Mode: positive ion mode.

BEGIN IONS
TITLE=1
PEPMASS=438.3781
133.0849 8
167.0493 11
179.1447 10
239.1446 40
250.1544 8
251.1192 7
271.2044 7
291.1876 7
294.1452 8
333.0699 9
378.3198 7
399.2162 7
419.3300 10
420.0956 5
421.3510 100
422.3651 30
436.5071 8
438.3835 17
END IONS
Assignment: Tentative composition C23H52NO6+. A better scan would help confirm this. Retention 6.9 min.

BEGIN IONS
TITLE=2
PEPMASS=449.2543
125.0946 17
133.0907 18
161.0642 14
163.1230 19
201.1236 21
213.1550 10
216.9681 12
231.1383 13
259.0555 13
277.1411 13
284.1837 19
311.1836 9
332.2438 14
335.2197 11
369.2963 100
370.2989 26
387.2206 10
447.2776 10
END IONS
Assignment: Ion C20H42NaO7S+, likely [M+Na]+ of C20H42O7S; structure open. Retention 6.7 min.

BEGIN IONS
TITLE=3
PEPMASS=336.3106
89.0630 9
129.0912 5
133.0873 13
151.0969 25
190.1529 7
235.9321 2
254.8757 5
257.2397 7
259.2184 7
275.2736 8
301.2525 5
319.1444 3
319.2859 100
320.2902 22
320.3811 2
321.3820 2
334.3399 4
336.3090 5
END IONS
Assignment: Tentative composition C18H42NO4+. A better scan would help confirm this. Retention 6.6 min.
Assigned peaks: m/z 129.0912 C7H13O2+; m/z 151.0969 C6H15O4+; m/z 319.2859 C18H39O4+ (loss of NH3); m/z 336.3090 C18H42NO4+ (precursor)
Candidates for C18H38O4 [M+NH4]+, with the chance of each: Triethylene Glycol Monododecyl Ether, CCCCCCCCCCCCOCCOCCOCCO 0.10; other 0.90

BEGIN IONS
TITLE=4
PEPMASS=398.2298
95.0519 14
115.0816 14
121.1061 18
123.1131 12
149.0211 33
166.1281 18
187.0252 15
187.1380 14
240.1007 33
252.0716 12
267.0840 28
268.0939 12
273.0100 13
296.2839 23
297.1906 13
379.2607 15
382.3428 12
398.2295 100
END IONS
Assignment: Tentative composition C24H32NO4+. Some main peaks are unassigned, so the spectrum may be mixed. Retention 7.0 min.

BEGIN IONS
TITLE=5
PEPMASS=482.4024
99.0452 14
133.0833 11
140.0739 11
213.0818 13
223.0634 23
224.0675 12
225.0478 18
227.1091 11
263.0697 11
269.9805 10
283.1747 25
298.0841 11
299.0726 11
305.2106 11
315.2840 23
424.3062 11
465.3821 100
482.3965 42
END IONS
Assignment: Tentative composition C25H56NO7+. A better scan would help confirm this. Retention 6.9 min.

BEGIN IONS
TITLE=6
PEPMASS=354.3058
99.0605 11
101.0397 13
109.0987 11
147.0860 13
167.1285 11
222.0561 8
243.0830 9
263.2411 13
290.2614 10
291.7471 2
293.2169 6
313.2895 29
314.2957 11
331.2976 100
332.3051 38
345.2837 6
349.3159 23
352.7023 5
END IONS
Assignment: Mass differences fit C3H9NO2 to 263.2411. Fragments with one fitting formula: 101.0397 C8H5+. No formula scored well. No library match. Retention 6.8 min.

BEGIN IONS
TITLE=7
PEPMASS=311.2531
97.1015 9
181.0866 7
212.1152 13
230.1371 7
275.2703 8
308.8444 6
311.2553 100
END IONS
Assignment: Tentative composition C17H36NaO3+. Another ion of the same compound would help confirm this. Retention 7.0 min.

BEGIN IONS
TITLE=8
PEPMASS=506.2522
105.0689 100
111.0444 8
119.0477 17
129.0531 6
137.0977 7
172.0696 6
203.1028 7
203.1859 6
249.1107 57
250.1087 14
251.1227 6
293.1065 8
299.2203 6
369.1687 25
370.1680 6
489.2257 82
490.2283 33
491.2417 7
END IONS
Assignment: Ion C30H36NO6+, likely [M+NH4]+ of C30H32O6; structure open. Retention 6.9 min.
Assigned peaks: m/z 105.0689 C8H9+; m/z 111.0444 C6H7O2+; m/z 249.1107 C14H17O4+; m/z 250.1087 C13H16NO4+; m/z 369.1687 C22H25O5+; m/z 489.2257 C30H33O6+ (loss of NH3)
Candidates for C30H32O6 [M+NH4]+, with the chance of each: Cc1ccc(C2OCC(C3OC(c4ccc(C)cc4)OC4COC(c5ccc(C)cc5)OC43)O2)cc1 0.21; other 0.79

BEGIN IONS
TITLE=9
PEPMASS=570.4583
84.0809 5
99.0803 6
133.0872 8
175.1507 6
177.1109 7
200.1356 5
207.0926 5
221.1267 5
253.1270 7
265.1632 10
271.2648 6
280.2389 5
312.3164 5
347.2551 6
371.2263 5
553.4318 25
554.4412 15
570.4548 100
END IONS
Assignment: Composition C29H64NO9+; not identified further. A better scan would help confirm this. Retention 6.9 min.
Assigned peaks: m/z 99.0803 C6H11O+; m/z 177.1109 C8H17O4+; m/z 253.1270 C10H21O7+; m/z 265.1632 C12H25O6+; m/z 271.2648 C17H35O2+; m/z 371.2263 C16H35O9+; m/z 553.4318 C29H61O9+ (loss of NH3); m/z 570.4548 C29H64NO9+ (precursor)

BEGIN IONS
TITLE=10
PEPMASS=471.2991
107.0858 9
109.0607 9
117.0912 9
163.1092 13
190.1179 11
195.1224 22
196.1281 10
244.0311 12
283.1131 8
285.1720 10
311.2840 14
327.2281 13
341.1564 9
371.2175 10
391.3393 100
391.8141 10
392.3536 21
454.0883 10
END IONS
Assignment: Tentative composition C22H47O8S+. A better scan would help confirm this. Retention 6.8 min.
Assigned peaks: m/z 107.0858 C8H11+; m/z 117.0912 C6H13O2+; m/z 195.1224 C8H19O5+; m/z 391.3393 C22H47O5+ (loss of SO3)
Candidates for C22H46O8S [M+H]+, with the chance of each: CCCCCCCCCCCCCCOCCOCCOCCOCCOS(=O)(=O)O 0.27; CCCCCCCCCCCCOCCOCCOCCOCC(CC)OS(=O)(=O)O 0.09; CCCCCCCCCCOCCCOCCCOCCCOCCCOS(=O)(=O)O 0.04; other 0.60

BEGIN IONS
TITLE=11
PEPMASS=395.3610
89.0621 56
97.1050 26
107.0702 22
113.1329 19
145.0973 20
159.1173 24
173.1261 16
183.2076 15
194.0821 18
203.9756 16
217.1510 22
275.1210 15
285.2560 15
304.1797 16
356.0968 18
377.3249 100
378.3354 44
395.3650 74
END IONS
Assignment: Mass differences fit NH3 to 378.3354. Fragments with one fitting formula: 159.1173 C12H15+, 113.1329 C8H17+, 107.0702 C4H11O3+. No formula scored well. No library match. Retention 7.0 min.

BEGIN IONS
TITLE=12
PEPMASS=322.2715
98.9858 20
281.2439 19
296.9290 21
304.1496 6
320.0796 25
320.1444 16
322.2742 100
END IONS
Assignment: Composition C20H36NO2+; not identified further. A better scan would help confirm this. Retention 6.8 min.

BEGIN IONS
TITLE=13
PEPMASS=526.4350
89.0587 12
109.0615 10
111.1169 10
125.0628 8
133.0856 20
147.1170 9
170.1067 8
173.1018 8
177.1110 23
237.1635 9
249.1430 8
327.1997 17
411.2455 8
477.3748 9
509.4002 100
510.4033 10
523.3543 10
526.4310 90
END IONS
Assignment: Tentative composition C27H60NO8+. A better scan would help confirm this. Retention 6.9 min.

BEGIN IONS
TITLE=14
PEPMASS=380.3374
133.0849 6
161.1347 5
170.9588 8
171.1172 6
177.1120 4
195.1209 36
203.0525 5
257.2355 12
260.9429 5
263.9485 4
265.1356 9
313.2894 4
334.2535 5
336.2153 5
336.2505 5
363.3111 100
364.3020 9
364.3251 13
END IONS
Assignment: [M+NH4]+ of C20H42O5; probably 3,6,9,12-Tetraoxatetracosan-1-ol, CCCCCCCCCCCCOCCOCCOCCOCCO or a near isomer. Retention 6.6 min.
Assigned peaks: m/z 363.3111 C20H43O5+ (loss of NH3)
Candidates for C20H42O5 [M+NH4]+, with the chance of each: 3,6,9,12-Tetraoxatetracosan-1-ol, CCCCCCCCCCCCOCCOCCOCCOCCO 0.77; other 0.23

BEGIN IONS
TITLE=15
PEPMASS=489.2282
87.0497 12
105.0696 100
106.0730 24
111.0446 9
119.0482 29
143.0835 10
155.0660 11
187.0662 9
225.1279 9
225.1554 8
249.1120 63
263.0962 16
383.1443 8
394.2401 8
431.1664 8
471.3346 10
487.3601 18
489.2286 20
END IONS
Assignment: Tentative composition C30H33O6+. Another ion of the same compound would help confirm this. Retention 6.9 min.
Assigned peaks: m/z 105.0696 C8H9+; m/z 111.0446 C6H7O2+; m/z 119.0482 C8H7O+; m/z 225.1279 C16H17O+; m/z 249.1120 C14H17O4+; m/z 489.2286 C30H33O6+ (precursor)

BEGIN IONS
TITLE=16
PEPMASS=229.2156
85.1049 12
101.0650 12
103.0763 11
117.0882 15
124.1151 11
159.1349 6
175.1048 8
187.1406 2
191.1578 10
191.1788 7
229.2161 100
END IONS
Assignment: Ion C14H29O2+, likely [M+H]+ of C14H28O2; structure open. Retention 6.9 min.

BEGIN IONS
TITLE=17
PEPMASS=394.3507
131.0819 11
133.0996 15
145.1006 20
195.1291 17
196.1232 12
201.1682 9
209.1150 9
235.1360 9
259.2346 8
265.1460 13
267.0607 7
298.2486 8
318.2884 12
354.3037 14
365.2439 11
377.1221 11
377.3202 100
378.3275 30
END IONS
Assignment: Composition C21H48NO5+; not identified further. A better scan would help confirm this. Some main peaks are unassigned, so the spectrum may be mixed. Retention 7.0 min.

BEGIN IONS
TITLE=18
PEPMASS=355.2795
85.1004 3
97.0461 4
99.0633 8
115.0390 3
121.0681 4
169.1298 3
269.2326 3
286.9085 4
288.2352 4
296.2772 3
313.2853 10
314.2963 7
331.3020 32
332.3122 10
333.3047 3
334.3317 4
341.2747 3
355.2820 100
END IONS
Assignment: Tentative composition C19H40NaO4+. Another ion of the same compound would help confirm this. Retention 7.0 min.

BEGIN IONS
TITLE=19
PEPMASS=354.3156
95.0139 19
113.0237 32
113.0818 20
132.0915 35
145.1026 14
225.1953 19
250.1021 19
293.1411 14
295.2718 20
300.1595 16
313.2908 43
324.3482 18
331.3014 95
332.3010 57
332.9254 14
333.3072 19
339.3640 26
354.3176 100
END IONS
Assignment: Fragments with one fitting formula: 113.0237 C5H5O3+, 95.0139 C5H3O2+. No formula scored well. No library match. Retention 6.6 min.

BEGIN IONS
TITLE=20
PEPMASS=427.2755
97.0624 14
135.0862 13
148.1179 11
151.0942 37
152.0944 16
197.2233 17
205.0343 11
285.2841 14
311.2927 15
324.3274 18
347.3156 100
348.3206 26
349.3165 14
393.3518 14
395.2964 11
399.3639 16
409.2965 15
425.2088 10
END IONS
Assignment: Tentative composition C20H43O7S+. A better scan would help confirm this. Some main peaks are unassigned, so the spectrum may be mixed. Retention 6.7 min.

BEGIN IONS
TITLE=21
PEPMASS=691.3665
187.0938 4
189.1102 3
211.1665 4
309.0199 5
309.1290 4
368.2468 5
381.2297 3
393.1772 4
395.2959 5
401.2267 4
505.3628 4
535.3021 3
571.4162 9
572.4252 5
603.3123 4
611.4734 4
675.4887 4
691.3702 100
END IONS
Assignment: Tentative composition C35H56NaO12+. Retention 6.9 min.
Assigned peaks: m/z 187.0938 C7H16NaO4+; m/z 211.1665 C11H24NaO2+; m/z 381.2297 C21H33O6+; m/z 393.1772 C17H29O10+; m/z 395.2959 C27H39O2+; m/z 401.2267 C22H34NaO5+; m/z 505.3628 C32H50NaO3+; m/z 535.3021 C33H43O6+; m/z 691.3702 C35H56NaO12+ (precursor)

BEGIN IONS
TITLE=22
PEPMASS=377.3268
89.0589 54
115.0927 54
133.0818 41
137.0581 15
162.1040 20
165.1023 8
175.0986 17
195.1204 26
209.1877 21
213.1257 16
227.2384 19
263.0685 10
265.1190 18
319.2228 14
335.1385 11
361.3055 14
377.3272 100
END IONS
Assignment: Ion C21H45O5+, likely [M+H]+ of C21H44O5; structure open. Some main peaks are unassigned, so the spectrum may be mixed. Retention 7.0 min.

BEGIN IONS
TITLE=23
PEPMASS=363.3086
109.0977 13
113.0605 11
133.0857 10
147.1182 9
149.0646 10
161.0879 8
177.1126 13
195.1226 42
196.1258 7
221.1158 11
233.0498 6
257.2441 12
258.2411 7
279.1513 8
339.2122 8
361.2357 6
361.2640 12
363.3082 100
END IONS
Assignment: Tentatively 3,6,9,12-Tetraoxatetracosan-1-ol, CCCCCCCCCCCCOCCOCCOCCOCCO or a related isomer (C20H42O5, [M+H]+). Retention 6.6 min.

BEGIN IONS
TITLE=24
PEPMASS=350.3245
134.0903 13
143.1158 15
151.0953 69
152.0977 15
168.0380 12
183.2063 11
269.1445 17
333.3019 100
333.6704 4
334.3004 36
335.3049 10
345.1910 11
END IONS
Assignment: Tentatively 2-[2-(2-tridecoxyethoxy)ethoxy]ethanol, CCCCCCCCCCCCCOCCOCCOCCO or a related isomer (C19H40O4, [M+NH4]+). A better scan would help confirm this. Retention 7.0 min.
Assigned peaks: m/z 151.0953 C6H15O4+; m/z 333.3019 C19H41O4+ (loss of NH3)
Candidates for C19H40O4 [M+NH4]+, with the chance of each: 2-[2-(2-tridecoxyethoxy)ethoxy]ethanol, CCCCCCCCCCCCCOCCOCCOCCO 0.65; other 0.35

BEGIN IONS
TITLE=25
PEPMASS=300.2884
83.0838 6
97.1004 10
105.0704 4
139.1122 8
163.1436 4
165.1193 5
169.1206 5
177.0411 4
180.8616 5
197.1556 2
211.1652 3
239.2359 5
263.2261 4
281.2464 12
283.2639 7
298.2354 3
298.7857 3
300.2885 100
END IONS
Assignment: Tentative composition C18H38NO2+. Retention 6.7 min.

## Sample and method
Sample origin: Homo sapiens
Acquired on: maXis
Preparation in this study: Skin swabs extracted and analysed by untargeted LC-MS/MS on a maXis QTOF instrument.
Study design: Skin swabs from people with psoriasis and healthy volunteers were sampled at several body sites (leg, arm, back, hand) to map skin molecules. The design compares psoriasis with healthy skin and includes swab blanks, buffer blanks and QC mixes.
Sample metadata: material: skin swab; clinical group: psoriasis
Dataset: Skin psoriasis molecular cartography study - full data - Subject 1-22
Keywords: Skin, Psoriasis
